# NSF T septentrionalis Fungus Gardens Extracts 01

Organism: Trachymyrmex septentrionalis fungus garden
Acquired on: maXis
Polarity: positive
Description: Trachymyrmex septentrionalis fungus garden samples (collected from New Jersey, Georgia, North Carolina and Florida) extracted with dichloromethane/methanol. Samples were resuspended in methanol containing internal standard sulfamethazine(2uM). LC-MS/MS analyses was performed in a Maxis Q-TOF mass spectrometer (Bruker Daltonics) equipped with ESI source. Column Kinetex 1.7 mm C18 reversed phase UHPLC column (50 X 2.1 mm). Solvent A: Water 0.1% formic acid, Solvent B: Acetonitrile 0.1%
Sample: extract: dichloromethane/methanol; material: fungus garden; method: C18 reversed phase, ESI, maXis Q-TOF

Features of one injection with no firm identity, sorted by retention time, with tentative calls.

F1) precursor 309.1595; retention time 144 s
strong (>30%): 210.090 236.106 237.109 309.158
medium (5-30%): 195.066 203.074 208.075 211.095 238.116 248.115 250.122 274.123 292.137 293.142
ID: Composition C19H21N2O2+; not identified further.

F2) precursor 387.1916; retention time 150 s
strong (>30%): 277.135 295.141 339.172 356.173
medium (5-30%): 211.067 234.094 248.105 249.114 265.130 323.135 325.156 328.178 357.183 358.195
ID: Ion C21H27N2O5+, likely [M+H]+ of C21H26N2O5; structure open.

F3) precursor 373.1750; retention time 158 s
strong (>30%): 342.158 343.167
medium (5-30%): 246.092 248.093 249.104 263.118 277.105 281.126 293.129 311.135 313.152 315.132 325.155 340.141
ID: Tentative composition C20H25N2O5+.
Assigned peaks: 246.092 C17H12NO+ | 248.093 C13H14NO4+ | 263.118 C17H15N2O+ | 281.126 C14H19NO5+• | 293.129 C18H17N2O2+ | 325.155 C19H21N2O3+ | 340.141 C19H20N2O4+• | 342.158 C19H22N2O4+•
Possible structures for C20H24N2O5 [M+H]+ (probability): CCC1=NC2CC3(C(=O)N(OC)c4cc(OC)ccc43)C3OCC2C1C3O (0.11) | not listed (0.89)

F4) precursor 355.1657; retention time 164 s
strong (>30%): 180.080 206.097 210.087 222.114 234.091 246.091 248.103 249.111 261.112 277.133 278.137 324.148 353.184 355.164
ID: Tentative composition C20H23N2O4+. A better scan would help confirm this.
Assigned peaks: 180.080 C13H10N+ | 234.091 C16H12NO+ | 246.091 C17H12NO+ | 248.103 C14H16O4+• | 249.111 C14H17O4+ | 261.112 C15H17O4+ | 277.133 C18H17N2O+ | 324.148 C19H20N2O3+• | 355.164 C20H23N2O4+ precursor

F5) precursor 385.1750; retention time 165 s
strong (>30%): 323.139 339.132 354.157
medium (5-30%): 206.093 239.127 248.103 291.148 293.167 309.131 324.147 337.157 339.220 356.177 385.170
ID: Ion C21H25N2O5+, likely [M+H]+ of C21H24N2O5; structure open.
Assigned peaks: 206.093 C12H14O3+• | 239.127 C13H19O4+ | 291.148 C19H19N2O+ | 323.139 C19H19N2O3+ | 324.147 C19H20N2O3+• | 339.132 C19H19N2O4+ | 354.157 C20H22N2O4+•

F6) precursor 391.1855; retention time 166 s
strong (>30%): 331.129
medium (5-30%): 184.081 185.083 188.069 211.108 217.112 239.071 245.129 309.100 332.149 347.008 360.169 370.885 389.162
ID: Ion C20H27N2O6+, likely [M+H]+ of C20H26N2O6; structure open. A better scan would help confirm this.
Assigned peaks: 184.081 C5H14NO6+ | 185.083 C12H11NO+• | 188.069 C11H10NO2+ | 211.108 C10H15N2O3+ | 245.129 C14H17N2O2+ | 331.129 C17H19N2O5+ | 332.149 C18H22NO5+ | 360.169 C19H24N2O5+•

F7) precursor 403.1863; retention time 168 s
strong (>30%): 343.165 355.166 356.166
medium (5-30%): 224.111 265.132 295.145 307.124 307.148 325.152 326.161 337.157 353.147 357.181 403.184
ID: Tentative composition C21H27N2O6+. A better scan would help confirm this.
Assigned peaks: 265.132 C17H17N2O+ | 295.145 C18H19N2O2+ | 325.152 C16H23NO6+• | 326.161 C16H24NO6+ | 343.165 C19H23N2O4+ | 355.166 C20H23N2O4+ | 357.181 C20H25N2O4+ | 403.184 C21H27N2O6+ precursor

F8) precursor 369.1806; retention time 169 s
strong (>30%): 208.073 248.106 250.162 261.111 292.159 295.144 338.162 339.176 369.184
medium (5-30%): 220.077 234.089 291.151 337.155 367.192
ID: Ion C21H25N2O4+, likely [M+H]+ of C21H24N2O4; structure open.
Assigned peaks: 208.073 C11H12O4+• | 234.089 C13H14O4+• | 248.106 C17H14NO+ | 261.111 C15H17O4+ | 295.144 C18H19N2O2+ | 337.155 C20H21N2O3+ | 338.162 C20H22N2O3+• | 369.184 C21H25N2O4+ precursor

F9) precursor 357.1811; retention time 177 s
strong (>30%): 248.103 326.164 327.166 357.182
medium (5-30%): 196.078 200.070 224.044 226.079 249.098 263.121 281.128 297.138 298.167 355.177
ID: Tentative composition C20H25N2O4+.
Assigned peaks: 200.070 C12H10NO2+ | 248.103 C14H16O4+• | 249.098 C13H15NO4+• | 281.128 C17H17N2O2+ | 298.167 C18H22N2O2+• | 326.164 C19H22N2O3+•
Possible structures for C20H24N2O4 [M+H]+ (probability): CC=C1CNC2CC3(C(=O)N(OC)c4cc(O)ccc43)C3CC1C2CO3 (0.22) | not listed (0.78)

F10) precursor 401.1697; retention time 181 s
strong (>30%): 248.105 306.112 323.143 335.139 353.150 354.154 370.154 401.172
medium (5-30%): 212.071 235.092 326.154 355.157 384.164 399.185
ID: Tentative composition C21H25N2O6+.

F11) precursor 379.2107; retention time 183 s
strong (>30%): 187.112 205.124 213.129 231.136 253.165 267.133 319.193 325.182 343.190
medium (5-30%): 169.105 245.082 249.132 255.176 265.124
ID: Tentative composition C21H31O6+.

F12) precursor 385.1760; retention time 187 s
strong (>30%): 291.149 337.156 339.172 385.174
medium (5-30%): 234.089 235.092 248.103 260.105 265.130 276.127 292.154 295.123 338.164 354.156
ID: Ion C21H25N2O5+, likely [M+H]+ of C21H24N2O5; structure open.
Assigned peaks: 234.089 C13H14O4+• | 248.103 C14H16O4+• | 265.130 C14H19NO4+• | 291.149 C19H19N2O+ | 295.123 C21H15N2+ | 338.164 C20H22N2O3+• | 339.172 C20H23N2O3+ | 385.174 C21H25N2O5+ precursor

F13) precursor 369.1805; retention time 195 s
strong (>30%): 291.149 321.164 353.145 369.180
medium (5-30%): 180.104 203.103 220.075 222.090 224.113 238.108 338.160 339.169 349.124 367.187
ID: Tentative composition C21H25N2O4+.

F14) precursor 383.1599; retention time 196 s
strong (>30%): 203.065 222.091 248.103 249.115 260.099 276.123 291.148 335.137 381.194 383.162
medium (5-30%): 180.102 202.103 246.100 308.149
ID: Tentative composition C21H23N2O5+. Another ion of the same compound would help confirm this.

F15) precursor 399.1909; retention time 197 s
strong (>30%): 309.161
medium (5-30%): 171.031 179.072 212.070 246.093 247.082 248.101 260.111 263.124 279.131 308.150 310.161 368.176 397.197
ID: Ion C22H27N2O5+, likely [M+H]+ of C22H26N2O5; structure open.
Assigned peaks: 179.072 C13H9N+• | 212.070 C13H10NO2+ | 308.150 C16H22NO5+ | 309.161 C19H21N2O2+
